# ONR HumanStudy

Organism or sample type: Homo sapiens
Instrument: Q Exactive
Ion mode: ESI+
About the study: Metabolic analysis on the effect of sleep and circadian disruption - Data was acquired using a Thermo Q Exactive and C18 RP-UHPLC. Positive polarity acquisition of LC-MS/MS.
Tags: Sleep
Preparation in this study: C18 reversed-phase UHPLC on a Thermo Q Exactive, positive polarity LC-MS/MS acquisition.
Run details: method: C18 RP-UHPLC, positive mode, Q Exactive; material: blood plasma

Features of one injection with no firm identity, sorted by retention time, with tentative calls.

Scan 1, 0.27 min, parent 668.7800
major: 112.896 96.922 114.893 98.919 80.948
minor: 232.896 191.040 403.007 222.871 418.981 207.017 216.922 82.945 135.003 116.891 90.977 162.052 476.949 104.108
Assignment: Likely inorganic or metal-containing ion. Estimated probability 0.80.

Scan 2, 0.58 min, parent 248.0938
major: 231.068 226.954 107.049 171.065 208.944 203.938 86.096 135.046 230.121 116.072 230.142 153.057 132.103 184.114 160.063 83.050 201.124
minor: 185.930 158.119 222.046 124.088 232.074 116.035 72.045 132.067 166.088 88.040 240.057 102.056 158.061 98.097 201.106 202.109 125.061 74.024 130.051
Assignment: Composition C10H18NO4S+; not identified further. A better scan would help confirm this.

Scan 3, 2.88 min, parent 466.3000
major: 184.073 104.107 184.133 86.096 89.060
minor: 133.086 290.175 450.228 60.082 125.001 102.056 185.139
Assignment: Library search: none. No confident formula. By mass alone: 133.086 C6H13O3+, 104.107 C5H14NO+, 89.060 C4H9O2+, 86.096 C5H12N+, 60.082 C3H10N+. Possible markers: 104.107 (choline), 89.060 (polyethylene glycol unit).
